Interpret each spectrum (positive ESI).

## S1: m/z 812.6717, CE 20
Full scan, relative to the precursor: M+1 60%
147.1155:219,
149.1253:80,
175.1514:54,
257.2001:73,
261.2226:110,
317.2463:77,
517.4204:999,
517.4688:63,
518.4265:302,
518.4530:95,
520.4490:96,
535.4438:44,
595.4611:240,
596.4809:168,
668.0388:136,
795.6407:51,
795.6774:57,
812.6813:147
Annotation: Composition C51H90NO6+; not identified further. This scan alone may not settle the call. It comes off at 7.0 min.

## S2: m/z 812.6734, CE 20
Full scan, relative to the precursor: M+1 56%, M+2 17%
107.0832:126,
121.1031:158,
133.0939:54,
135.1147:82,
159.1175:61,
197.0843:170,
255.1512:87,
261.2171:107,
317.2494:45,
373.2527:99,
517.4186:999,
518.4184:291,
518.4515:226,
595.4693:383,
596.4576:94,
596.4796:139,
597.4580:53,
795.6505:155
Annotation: Composition C51H90NO6+; not identified further. It comes off at 7.1 min.

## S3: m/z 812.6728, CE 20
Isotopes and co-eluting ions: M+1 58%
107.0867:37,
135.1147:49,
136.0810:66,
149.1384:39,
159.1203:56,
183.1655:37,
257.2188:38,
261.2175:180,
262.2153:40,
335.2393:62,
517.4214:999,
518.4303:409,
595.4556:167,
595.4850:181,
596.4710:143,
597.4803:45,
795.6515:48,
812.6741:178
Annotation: Composition C51H90NO6+; not identified further. This scan alone may not settle the call. It comes off at 7.0 min.

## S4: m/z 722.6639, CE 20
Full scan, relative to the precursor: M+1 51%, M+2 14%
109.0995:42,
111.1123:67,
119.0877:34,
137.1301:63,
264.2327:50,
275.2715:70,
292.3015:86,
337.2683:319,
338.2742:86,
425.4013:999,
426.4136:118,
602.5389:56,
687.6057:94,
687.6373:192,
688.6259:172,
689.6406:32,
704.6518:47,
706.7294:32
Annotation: Likely formula C45H84O5 ([M+NH4]+, ion C45H88NO5+). (p = 0.89). It comes off at 7.3 min.
Assigned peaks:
  m/z 704.6518 C45H86NO4+
  m/z 688.6259 C44H82NO4+
  m/z 425.4013 C27H53O3+
  m/z 292.3015 C20H38N+
  m/z 264.2327 C17H30NO+

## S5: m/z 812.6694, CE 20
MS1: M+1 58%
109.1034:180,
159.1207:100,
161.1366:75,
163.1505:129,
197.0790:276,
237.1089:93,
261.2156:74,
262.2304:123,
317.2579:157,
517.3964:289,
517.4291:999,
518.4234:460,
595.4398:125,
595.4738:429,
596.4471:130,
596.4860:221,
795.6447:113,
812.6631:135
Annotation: Best ion formula, uncertain: C51H90NO6+. It comes off at 7.1 min.

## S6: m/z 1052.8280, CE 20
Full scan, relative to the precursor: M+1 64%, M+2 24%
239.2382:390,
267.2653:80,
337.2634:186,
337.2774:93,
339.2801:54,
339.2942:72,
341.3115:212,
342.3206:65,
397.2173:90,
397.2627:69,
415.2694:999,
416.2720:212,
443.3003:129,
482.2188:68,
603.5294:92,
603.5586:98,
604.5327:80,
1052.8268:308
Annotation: Tentatively CCCCCC=CCC=CCCCCCCCC(=O)OCC(COC1OC(C(=O)O)C(O)C(O)C1OC(=O)CCCCCCCCCCCCCCC)OC(=O)CCCCCCCCCCCCCCCCC or a related isomer (C61H110O12, [M+NH4]+). (p = 0.50). It comes off at 7.1 min.
Assigned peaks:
  m/z 1052.8268 C61H114NO12+ (precursor)
  m/z 604.5327 C38H70NO4+
  m/z 443.3003 C24H43O7+
  m/z 415.2694 C22H39O7+
  m/z 397.2173 C28H29O2+
  m/z 239.2382 C16H31O+
Chance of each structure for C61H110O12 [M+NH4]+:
  CCCCCC=CCC=CCCCCCCCC(=O)OCC(COC1OC(C(=O)O)C(O)C(O)C1OC(=O)CCCCCCCCCCCCCCC)OC(=O)CCCCCCCCCCCCCCCCC, p=0.50
  other, p=0.50

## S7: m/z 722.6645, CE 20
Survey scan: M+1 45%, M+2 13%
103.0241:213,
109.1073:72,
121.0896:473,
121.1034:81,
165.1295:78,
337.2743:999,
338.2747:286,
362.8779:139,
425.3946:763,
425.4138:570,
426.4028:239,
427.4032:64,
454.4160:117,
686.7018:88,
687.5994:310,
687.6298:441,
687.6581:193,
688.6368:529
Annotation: Composition C45H88NO5+; not identified further. This scan alone may not settle the call. It comes off at 7.3 min.

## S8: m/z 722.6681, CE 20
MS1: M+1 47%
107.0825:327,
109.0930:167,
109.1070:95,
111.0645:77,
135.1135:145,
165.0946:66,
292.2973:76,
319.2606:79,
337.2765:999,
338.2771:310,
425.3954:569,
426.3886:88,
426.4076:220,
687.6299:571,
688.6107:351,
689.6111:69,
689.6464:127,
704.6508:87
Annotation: Composition C45H88NO5+; not identified further. This scan alone may not settle the call. It comes off at 7.3 min.

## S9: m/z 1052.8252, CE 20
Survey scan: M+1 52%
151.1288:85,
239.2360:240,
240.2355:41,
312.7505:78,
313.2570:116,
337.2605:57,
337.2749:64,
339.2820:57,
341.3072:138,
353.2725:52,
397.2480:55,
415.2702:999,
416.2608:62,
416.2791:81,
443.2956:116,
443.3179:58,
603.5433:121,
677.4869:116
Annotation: Best ion formula, uncertain: C61H114NO12+. This scan alone may not settle the call. (p = 0.70). It comes off at 7.0 min.
Assigned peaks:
  m/z 443.2956 C31H39O2+
  m/z 416.2791 C25H38NO4+
  m/z 416.2608 C28H34NO2+
  m/z 415.2702 C22H39O7+
  m/z 337.2749 C21H37O3+
  m/z 239.2360 C16H31O+
Chance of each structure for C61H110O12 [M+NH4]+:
  CCCCCC=CCC=CCCCCCCCC(=O)OCC(COC1OC(C(=O)O)C(O)C(O)C1OC(=O)CCCCCCCCCCCCCCC)OC(=O)CCCCCCCCCCCCCCCCC, p=0.33
  other, p=0.67

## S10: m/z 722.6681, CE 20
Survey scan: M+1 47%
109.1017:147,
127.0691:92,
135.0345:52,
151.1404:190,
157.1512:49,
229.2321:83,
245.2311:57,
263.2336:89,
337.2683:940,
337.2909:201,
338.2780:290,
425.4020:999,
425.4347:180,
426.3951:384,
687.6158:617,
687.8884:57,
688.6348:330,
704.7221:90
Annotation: Composition C45H88NO5+; not identified further. This scan alone may not settle the call. It comes off at 7.3 min.

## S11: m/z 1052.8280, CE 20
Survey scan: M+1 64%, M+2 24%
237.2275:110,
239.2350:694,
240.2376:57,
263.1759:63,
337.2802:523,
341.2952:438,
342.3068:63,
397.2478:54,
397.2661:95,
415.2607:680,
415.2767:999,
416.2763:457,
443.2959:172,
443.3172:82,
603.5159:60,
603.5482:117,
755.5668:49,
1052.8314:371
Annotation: Best ion formula, uncertain: C61H114NO12+. This scan alone may not settle the call. It comes off at 7.1 min.

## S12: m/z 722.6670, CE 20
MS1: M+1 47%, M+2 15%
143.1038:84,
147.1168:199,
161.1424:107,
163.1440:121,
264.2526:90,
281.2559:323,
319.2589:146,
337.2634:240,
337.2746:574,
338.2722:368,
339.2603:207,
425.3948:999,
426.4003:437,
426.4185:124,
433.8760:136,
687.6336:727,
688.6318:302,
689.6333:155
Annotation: Composition C45H88NO5+; not identified further. This scan alone may not settle the call. It comes off at 7.2 min.

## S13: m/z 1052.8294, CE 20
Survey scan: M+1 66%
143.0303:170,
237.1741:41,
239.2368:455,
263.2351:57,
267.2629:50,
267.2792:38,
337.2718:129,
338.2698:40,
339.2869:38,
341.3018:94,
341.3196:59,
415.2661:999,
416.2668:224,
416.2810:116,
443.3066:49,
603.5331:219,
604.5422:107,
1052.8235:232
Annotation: Best ion formula, uncertain: C61H114NO12+. It comes off at 7.0 min.

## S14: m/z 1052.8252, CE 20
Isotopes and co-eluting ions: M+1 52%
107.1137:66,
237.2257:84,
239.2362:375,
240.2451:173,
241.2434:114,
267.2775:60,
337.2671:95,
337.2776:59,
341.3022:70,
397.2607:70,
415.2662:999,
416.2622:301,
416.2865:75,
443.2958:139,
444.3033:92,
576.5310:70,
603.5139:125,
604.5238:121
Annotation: Best ion formula, uncertain: C61H114NO12+. This scan alone may not settle the call. It comes off at 7.0 min.

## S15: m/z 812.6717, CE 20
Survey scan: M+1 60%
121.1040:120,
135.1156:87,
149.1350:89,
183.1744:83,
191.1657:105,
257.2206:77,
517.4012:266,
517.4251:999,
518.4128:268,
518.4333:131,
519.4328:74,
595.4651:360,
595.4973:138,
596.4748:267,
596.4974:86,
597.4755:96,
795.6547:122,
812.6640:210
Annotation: Best ion formula, uncertain: C51H90NO6+. This scan alone may not settle the call. (p = 0.73). It comes off at 7.0 min.
Assigned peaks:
  m/z 795.6547 C51H87O6+
  m/z 595.4973 C39H65NO3+•
  m/z 518.4333 C33H58O4+•
  m/z 517.4251 C33H57O4+
  m/z 183.1744 C12H23O+

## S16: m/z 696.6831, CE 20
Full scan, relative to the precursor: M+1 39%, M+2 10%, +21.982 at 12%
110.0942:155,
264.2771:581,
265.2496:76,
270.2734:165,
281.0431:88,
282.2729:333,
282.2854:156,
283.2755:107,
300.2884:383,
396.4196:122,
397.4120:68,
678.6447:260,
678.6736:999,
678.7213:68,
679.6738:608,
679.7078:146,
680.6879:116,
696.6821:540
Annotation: Likely formula C44H89NO4 ([M+H]+, ion C44H90NO4+). It comes off at 6.9 min.

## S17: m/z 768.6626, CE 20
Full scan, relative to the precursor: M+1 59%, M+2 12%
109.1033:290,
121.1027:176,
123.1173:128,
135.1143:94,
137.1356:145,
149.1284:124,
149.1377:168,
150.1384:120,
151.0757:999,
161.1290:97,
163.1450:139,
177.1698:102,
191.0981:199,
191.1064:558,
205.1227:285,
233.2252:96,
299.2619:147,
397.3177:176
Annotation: Best ion formula, uncertain: C53H86NO2+. (p = 0.85). It comes off at 7.3 min.
Assigned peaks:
  m/z 299.2619 C21H33N+•
  m/z 233.2252 C17H29+
  m/z 205.1227 C13H17O2+
  m/z 191.1064 C12H15O2+
  m/z 151.0757 C9H11O2+
  m/z 123.1173 C9H15+
Chance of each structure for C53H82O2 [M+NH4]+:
  plastoquinol-9, CC(C)=CCCC(C)=CCCC(C)=CCCC(C)=CCCC(C)=CCCC(C)=CCCC(C)=CCCC(C)=CCCC(C)=CCc1cc(O)c(C)c(C)c1O, p=0.20
  plastochromanol 8, CC(C)=CCCC(C)=CCCC(C)=CCCC(C)=CCCC(C)=CCCC(C)=CCCC(C)=CCCC(C)=CCCC1(C)CCc2cc(O)c(C)c(C)c2O1, p=0.04
  other, p=0.76

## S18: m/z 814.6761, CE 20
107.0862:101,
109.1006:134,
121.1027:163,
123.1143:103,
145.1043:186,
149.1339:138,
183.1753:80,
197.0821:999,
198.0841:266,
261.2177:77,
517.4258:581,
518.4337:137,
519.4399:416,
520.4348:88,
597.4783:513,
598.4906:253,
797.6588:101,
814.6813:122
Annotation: By mass alone: 109.1006 C8H13+, 107.0862 C8H11+. No confident formula. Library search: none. It comes off at 7.3 min.

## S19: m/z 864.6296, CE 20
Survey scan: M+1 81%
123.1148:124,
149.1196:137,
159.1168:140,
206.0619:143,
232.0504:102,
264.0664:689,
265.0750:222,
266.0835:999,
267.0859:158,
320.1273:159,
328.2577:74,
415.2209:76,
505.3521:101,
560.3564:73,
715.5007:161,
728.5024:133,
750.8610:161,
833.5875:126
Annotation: Losses from the precursor: CH5N to 833.5875. By mass alone: 159.1168 C12H15+. No confident formula. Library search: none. It comes off at 7.2 min.

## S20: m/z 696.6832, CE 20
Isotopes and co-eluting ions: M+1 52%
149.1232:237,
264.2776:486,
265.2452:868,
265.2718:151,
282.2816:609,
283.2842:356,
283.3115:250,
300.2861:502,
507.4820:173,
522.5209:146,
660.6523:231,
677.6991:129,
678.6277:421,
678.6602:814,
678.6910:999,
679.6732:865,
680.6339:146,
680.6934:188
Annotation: Best ion formula, uncertain: C44H90NO4+. This scan alone may not settle the call. Some main peaks are unassigned, so the spectrum may be mixed. It comes off at 6.9 min.

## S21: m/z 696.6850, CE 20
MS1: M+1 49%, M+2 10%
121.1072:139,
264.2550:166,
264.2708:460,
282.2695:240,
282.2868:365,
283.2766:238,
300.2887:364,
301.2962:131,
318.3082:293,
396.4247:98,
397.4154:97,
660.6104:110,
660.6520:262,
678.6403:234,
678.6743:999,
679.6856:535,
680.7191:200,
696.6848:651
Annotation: Likely the lipid Cer 44:0;O3 (C44H89NO4, [M+H]+). It comes off at 6.8 min.

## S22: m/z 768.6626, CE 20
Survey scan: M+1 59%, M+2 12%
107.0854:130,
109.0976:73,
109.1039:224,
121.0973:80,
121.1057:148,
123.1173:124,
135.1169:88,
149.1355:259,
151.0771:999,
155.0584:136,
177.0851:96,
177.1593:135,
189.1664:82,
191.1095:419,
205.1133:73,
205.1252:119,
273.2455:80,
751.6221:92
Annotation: Best ion formula, uncertain: C53H86NO2+. Some main peaks are unassigned, so the spectrum may be mixed. It comes off at 7.4 min.

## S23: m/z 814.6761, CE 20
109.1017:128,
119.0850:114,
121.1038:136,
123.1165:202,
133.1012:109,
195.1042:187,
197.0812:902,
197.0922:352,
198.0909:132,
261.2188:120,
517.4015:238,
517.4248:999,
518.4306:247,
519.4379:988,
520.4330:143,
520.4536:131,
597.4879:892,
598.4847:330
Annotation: By mass alone: 133.1012 C10H13+, 123.1165 C9H15+, 119.0850 C9H11+, 109.1017 C8H13+. No confident formula. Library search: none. It comes off at 7.3 min.

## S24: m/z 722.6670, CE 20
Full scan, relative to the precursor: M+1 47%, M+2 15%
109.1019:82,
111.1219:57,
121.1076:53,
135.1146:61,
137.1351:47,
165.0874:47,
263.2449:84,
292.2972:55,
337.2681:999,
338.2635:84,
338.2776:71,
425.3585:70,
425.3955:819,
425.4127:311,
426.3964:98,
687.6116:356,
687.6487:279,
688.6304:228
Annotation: Composition C45H88NO5+; not identified further. This scan alone may not settle the call. It comes off at 7.2 min.

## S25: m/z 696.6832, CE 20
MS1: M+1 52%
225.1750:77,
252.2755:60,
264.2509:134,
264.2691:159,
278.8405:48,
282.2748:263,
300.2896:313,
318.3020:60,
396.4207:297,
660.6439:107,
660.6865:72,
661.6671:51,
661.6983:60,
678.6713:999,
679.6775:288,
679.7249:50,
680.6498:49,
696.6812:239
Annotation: Composition C44H90NO4+; not identified further. This scan alone may not settle the call. It comes off at 6.9 min.

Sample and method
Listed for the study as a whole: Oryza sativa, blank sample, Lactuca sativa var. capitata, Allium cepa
Acquired on: Waters Xevo G2 Q-Tof
Run details: organism: Zea mays subsp. Mays; tissue: leaf, stem; growth med: soil (promix and vermiculite)
Title: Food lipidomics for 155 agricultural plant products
